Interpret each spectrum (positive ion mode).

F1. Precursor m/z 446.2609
1. 84.0805/0.14 "C5H10N+"
2. 86.0980/0.06
3. 129.1017/1.00
4. 130.1027/0.09
5. 136.0618/0.08
6. 147.0754/0.09 "C5H11N2O3+"
7. 151.0739/0.10 "C9H11O2+"
8. 166.0723/0.10
9. 222.1172/0.14 "C6H16N5O4+"
10. 240.1327/0.48 "C11H18N3O3+"
11. 241.1215/0.06 "C16H17O2+"
12. 245.0080/0.07
13. 270.1814/0.11
14. 317.2189/0.05
15. 335.2077/0.09
16. 353.2176/0.06 "C17H29N4O4+ (C2H7NO3 lost)"
17. 371.2255/0.13 "C17H31N4O5+ (C2H5NO2 lost)"
18. 446.2566/0.07 "C19H36N5O7+ (precursor)"
ID: Ion C19H36N5O7+, likely [M+H]+ of C19H35N5O7; structure open. Confidence 0.90. Observed at 26 s.

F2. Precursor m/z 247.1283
1. 72.0816/0.31 "C4H10N+"
2. 84.0446/1.00 "C4H6NO+"
3. 86.0960/0.06 "C5H12N+"
4. 102.0544/0.07 "C4H8NO2+"
5. 110.0706/0.06
6. 118.0853/0.13 "C5H12NO2+"
7. 129.1030/0.07
8. 130.0501/0.24 "C5H8NO3+"
9. 130.0844/0.09 "C6H12NO2+"
10. 136.0734/0.15
11. 137.1060/0.07 "C8H13N2+"
12. 156.1015/0.23 "C8H14NO2+ (C2H5NO3 lost)"
13. 172.1322/0.07 "C9H18NO2+ (CHNO3 lost)"
14. 174.0889/0.07
15. 175.1140/0.06
16. 184.0963/0.52 "C9H14NO3+ (CH5NO2 lost)"
17. 185.1003/0.08
18. 230.1002/0.10 "C10H16NO5+ (NH3 lost)"
ID: Tentatively gamma-glutamylvaline, CC(C)C(NC(=O)CCC(N)C(=O)O)C(=O)O (C10H18N2O5, [M+H]+). Confidence 0.53. Observed at 27 s.
Candidates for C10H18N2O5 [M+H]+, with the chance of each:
  gamma-glutamylvaline, CC(C)C(NC(=O)CCC(N)C(=O)O)C(=O)O 53%
  2-amino-5-[[(1S)-1-carboxybutyl]amino]-5-oxopentanoic acid, CCCC(NC(=O)CCC(N)C(=O)O)C(=O)O 4%
  H-glu-val-oh, CC(C)C(NC(=O)C(N)CCC(=O)O)C(=O)O 3%
  something else 40%

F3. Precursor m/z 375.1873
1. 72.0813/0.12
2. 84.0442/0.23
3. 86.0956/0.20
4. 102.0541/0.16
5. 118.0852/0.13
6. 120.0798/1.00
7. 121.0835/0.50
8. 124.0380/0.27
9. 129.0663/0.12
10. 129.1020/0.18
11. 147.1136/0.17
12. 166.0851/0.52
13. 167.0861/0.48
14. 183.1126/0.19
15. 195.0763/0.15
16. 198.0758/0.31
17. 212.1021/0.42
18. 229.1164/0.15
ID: Ranked ion formulas (unconfirmed): C20H27N2O5+ (100% of fragment height). Low-mass fragments fit 121.0835 C5H13O3+, 118.0852 C5H12NO2+, 102.0541 C4H8NO2+, 86.0956 C5H12N+, 72.0813 C4H10N+. Observed at 28 s.

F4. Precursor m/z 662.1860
1. 130.0472/0.07 "C5H8NO3+"
2. 144.0105/0.06 "C5H6NO2S+"
3. 162.0214/0.31 "C5H8NO3S+"
4. 163.0378/0.53 "C9H7O3+"
5. 164.0417/0.04
6. 170.0259/0.04
7. 179.0478/0.94
8. 180.0502/0.06
9. 181.0455/0.04 "C4H9N2O6+"
10. 220.1171/0.06 "C9H18NO5+"
11. 233.0587/0.34
12. 245.0587/0.06
13. 291.0651/0.08
14. 308.0899/1.00
15. 309.0970/0.15
16. 310.0890/0.04
17. 442.1678/0.19
18. 662.1881/0.08 "C26H36N3O15S+ (precursor)"
ID: Ion C26H36N3O15S+, likely [M+H]+ of C26H35N3O15S; structure open. Confidence 0.89. Observed at 36 s.

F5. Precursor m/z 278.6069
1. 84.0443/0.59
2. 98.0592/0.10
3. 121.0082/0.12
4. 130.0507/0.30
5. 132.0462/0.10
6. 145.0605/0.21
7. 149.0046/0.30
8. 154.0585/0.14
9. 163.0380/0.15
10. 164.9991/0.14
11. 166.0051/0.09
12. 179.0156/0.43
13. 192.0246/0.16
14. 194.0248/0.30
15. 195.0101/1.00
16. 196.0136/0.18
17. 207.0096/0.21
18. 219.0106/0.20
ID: Unassigned. Observed at 44 s.

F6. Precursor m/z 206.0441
1. 105.0320/0.06 "C7H5O+"
2. 132.0432/0.13 "C8H6NO+ (C2H2O3 lost)"
3. 133.0273/0.03
4. 150.0537/0.05 "C8H8NO2+ (C2O2 lost)"
5. 160.0379/0.28 "C9H6NO2+ (CH2O2 lost)"
6. 161.0416/0.03
7. 178.0489/1.00 "C9H8NO3+ (CO lost)"
8. 179.0547/0.08
ID: Tentatively xanthurenic acid, O=C(O)c1cc(O)c2cccc(O)c2n1 (C10H7NO4, [M+H]+). Likely class: Quinolines and derivatives. Confidence 0.66. Observed at 45 s.
Candidates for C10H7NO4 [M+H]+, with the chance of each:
  xanthurenic acid, O=C(O)c1cc(O)c2cccc(O)c2n1 66%
  6-hydroxykynurenic acid, O=C(O)c1cc(=O)c2cc(O)ccc2[nH]1 4%
  something else 30%

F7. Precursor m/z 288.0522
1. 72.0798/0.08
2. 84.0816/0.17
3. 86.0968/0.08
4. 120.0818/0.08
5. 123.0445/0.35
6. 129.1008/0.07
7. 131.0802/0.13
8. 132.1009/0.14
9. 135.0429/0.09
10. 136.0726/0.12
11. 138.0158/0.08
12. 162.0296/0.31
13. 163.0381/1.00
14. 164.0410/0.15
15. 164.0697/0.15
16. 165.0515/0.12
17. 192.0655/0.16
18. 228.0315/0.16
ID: Ranked ion formulas (unconfirmed): C11H14NO6S+ (87% of fragment height). Precursor loses C2H4O2 to 228.0315. Low-mass fragments fit 86.0968 C5H12N+, 84.0816 C5H10N+, 72.0798 C4H10N+. Observed at 48 s.

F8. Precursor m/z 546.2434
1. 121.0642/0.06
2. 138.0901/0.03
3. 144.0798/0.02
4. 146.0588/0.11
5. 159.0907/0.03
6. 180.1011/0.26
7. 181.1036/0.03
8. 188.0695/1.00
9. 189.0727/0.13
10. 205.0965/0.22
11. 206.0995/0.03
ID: Ranked ion formulas (unconfirmed): C25H41NO10P+ (100% of fragment height). Observed at 53 s.

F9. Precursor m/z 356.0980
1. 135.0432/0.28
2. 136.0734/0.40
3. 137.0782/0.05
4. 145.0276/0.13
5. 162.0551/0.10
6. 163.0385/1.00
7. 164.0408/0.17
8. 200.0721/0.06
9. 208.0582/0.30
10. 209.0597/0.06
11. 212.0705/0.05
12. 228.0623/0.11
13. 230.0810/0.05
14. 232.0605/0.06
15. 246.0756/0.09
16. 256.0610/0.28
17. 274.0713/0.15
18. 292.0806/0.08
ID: Likely metal adduct ion. Confidence 0.50. Observed at 62 s.

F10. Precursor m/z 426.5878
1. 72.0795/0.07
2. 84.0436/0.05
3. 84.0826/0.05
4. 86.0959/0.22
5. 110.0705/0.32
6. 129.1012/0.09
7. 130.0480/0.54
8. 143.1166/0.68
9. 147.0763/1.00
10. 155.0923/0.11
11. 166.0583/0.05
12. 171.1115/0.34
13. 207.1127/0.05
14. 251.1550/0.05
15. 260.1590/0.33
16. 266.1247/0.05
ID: Low-mass fragments fit 86.0959 C5H12N+, 72.0795 C4H10N+. Observed at 82 s.

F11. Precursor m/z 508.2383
1. 120.0790/0.22
2. 144.0792/1.00 "C10H10N+"
3. 145.0832/0.07
4. 147.0417/0.17
5. 151.0737/0.09 "C9H11O2+"
6. 155.0799/0.04
7. 163.0372/0.04 "C9H7O3+"
8. 167.0349/0.06
9. 173.0938/0.08 "C12H13O+"
10. 191.1184/0.14 "C11H15N2O+"
11. 201.0821/0.08
12. 217.0957/0.69 "C12H13N2O2+"
13. 218.0993/0.10
14. 219.1107/0.15 "C12H15N2O2+"
15. 220.1143/0.04
16. 293.1457/0.08
17. 329.0648/0.05
18. 348.1534/0.08
ID: Ion C23H34N5O8+, likely [M+H]+ of C23H33N5O8; structure open. Likely class: Polypeptides. This scan alone may not settle the call. Confidence 0.92. Observed at 97 s.
Candidates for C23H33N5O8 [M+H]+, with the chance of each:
  CC(N)C(=O)NC(Cc1ccccc1)C(=O)NC(CCC(=O)O)C(=O)NC(C)C(=O)NC(C)C(=O)O (in silico) 14%
  something else 86%

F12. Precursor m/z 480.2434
1. 72.0814/0.11 "C4H10N+"
2. 84.0807/0.18 "C5H10N+"
3. 86.0952/0.09 "C5H12N+"
4. 120.0797/0.51
5. 129.0647/0.66 "C5H9N2O2+"
6. 129.1014/0.38
7. 143.1166/0.29 "C7H15N2O+"
8. 155.0816/0.39 "C7H11N2O2+"
9. 200.1012/1.00 "C8H14N3O3+"
10. 201.1202/0.21
11. 218.1487/0.50 "C9H20N3O3+"
12. 233.1626/0.26 "C14H21N2O+"
13. 242.1833/0.09 "C12H24N3O2+"
14. 271.1737/0.34 "C12H23N4O3+"
15. 281.1494/0.19
16. 299.1696/0.11
17. 331.2334/0.09
18. 478.3003/0.17
ID: Ion C22H34N5O7+, likely [M+H]+ of C22H33N5O7; structure open. Confidence 0.74. Observed at 105 s.

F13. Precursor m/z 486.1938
1. 86.0963/0.24 "C5H12N+"
2. 130.0863/0.08 "C6H12NO2+"
3. 132.1004/0.69 "C6H14NO2+"
4. 133.0581/0.08
5. 145.0269/0.04
6. 163.0371/1.00 "C9H7O3+"
7. 164.0399/0.16
ID: Best ion formula, uncertain: C22H32NO11+. Confidence 0.74. Observed at 125 s.

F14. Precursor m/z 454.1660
1. 107.0474/0.15 "C7H7O+"
2. 139.0368/1.00 "C7H7O3+"
3. 140.0399/0.08
4. 145.0619/0.02
5. 149.0575/0.30 "C9H9O2+"
6. 150.0609/0.03
7. 169.0469/0.04 "C8H9O4+"
8. 191.0676/0.14 "C11H11O3+"
9. 233.0776/0.04 "C13H13O4+"
10. 257.0774/0.03
11. 275.0882/0.62 "C15H15O5+"
12. 276.0915/0.10
ID: Likely OCC1OC(Oc2cc(O)c3c(c2)OC(c2ccc(O)cc2)C(O)C3)C(O)C(O)C1O or a close isomer (C21H24O10, [M+NH4]+). Likely class: Flavonoids. Confidence 0.90. Observed at 149 s.
Candidates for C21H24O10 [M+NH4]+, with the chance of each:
  OCC1OC(Oc2cc(O)c3c(c2)OC(c2ccc(O)cc2)C(O)C3)C(O)C(O)C1O 25%
  O=C(Cc1ccc(O)cc1)Cc1c(O)cc(O)cc1OC1OC(CO)C(O)C(O)C1O 4%
  something else 71%

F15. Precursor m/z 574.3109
1. 86.0946/0.28 "C5H12N+"
2. 110.0695/0.22 "C5H8N3+"
3. 129.0999/0.53
4. 146.0564/0.17
5. 147.0412/0.30
6. 157.1297/0.70
7. 185.1245/0.80
8. 200.1376/0.73 "C9H18N3O2+"
9. 222.1085/0.32
10. 228.1301/0.44
11. 263.0766/0.20
12. 271.0548/1.00
13. 293.1827/0.16
14. 299.1664/0.97
15. 325.1382/0.31 "C15H21N2O6+"
16. 334.1519/0.35 "C8H24N5O9+"
17. 412.2484/0.16
18. 572.2788/0.36
ID: Ion C24H44N7O9+, likely [M+H]+ of C24H43N7O9; structure open. This scan alone may not settle the call. Confidence 0.79. Observed at 164 s.

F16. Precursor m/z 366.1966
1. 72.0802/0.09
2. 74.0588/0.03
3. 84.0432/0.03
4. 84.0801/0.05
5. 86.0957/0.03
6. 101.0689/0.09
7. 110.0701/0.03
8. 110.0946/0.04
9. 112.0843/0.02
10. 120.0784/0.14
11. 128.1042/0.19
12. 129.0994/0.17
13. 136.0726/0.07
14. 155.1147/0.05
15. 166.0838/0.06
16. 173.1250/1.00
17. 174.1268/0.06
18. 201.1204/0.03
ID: Low-mass fragments fit 101.0689 C4H9N2O+, 72.0802 C4H10N+. Observed at 166 s.

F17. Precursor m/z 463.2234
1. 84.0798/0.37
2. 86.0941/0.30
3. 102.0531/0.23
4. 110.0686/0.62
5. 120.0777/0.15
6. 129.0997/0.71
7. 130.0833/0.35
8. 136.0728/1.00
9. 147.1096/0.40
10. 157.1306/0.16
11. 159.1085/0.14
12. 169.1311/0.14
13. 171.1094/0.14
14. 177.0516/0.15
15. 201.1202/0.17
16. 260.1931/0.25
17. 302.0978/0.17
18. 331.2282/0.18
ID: Low-mass fragments fit 102.0531 C4H8NO2+, 86.0941 C5H12N+, 84.0798 C5H10N+. Observed at 167 s.

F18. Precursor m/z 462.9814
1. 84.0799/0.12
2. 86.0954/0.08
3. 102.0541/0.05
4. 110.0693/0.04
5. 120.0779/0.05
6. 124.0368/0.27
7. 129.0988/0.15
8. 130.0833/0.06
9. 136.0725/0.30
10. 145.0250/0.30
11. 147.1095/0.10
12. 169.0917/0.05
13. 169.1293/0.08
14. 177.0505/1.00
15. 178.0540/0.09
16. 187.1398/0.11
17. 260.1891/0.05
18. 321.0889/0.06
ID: Low-mass fragments fit 102.0541 C4H8NO2+, 86.0954 C5H12N+, 84.0799 C5H10N+. Observed at 169 s.

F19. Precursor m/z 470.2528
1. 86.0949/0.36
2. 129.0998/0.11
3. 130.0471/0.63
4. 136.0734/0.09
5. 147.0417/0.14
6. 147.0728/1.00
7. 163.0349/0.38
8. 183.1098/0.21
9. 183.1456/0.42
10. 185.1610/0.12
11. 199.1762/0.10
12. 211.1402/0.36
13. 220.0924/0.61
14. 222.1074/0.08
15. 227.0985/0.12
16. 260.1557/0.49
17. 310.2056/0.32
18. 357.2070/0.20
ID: Low-mass fragments fit 86.0949 C5H12N+. Observed at 170 s.

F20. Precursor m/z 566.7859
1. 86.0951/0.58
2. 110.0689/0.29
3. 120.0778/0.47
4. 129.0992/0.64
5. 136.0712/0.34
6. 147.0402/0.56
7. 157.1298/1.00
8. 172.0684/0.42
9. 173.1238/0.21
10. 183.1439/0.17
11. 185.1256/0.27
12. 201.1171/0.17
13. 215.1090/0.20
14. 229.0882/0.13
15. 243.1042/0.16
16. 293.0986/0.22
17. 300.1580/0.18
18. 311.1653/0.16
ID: Low-mass fragments fit 172.0684 C6H10N3O3+, 86.0951 C5H12N+. Observed at 175 s.

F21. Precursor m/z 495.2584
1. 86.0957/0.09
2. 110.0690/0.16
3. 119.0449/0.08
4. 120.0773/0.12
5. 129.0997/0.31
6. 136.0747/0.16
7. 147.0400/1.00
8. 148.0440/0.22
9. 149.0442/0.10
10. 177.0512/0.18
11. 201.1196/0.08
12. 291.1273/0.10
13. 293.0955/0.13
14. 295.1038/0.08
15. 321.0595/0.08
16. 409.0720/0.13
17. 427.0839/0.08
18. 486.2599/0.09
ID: Low-mass fragments fit 86.0957 C5H12N+. Observed at 175 s.

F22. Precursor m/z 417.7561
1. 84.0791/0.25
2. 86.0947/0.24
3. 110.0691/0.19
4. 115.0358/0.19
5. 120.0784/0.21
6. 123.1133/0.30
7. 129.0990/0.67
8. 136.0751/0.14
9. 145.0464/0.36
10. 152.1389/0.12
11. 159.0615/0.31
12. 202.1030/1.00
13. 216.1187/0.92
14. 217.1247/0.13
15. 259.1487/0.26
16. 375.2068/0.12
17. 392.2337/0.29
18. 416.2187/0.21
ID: Low-mass fragments fit 86.0947 C5H12N+, 84.0791 C5H10N+. Observed at 177 s.

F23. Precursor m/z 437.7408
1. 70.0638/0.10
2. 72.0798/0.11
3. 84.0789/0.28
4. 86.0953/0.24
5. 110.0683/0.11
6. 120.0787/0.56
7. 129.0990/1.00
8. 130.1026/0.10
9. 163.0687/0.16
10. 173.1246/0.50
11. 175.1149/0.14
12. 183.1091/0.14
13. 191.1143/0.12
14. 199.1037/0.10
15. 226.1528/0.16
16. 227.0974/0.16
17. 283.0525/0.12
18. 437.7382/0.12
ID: Low-mass fragments fit 86.0953 C5H12N+, 84.0789 C5H10N+, 72.0798 C4H10N+, 70.0638 C4H8N+. Observed at 177 s.

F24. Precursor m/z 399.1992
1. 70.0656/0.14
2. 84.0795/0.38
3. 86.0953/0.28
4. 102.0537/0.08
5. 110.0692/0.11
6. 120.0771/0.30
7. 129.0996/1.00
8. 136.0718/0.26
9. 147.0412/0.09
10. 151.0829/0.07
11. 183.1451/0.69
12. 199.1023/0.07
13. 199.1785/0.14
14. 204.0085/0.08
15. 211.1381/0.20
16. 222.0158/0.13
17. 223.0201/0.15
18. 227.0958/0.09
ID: Low-mass fragments fit 102.0537 C4H8NO2+, 86.0953 C5H12N+, 84.0795 C5H10N+, 70.0656 C4H8N+. Observed at 178 s.

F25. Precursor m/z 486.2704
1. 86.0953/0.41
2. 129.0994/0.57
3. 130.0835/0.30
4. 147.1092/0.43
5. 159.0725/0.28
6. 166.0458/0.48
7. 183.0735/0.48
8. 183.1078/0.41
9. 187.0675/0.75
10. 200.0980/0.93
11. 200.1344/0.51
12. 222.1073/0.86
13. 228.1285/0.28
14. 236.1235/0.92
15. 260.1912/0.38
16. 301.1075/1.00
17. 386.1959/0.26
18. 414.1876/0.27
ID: Low-mass fragments fit 86.0953 C5H12N+. Observed at 179 s.

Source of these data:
Organism: Solanum tuberosum
MS platform: maXis
Study design: Metabolite profiling of potato samples, probably covering several varieties or preparations with three replicates each. The runs include blanks and standard mixes.
Preparation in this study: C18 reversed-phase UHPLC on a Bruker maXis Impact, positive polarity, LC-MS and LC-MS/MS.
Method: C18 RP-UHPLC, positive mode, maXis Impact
Project: Food potato 2018
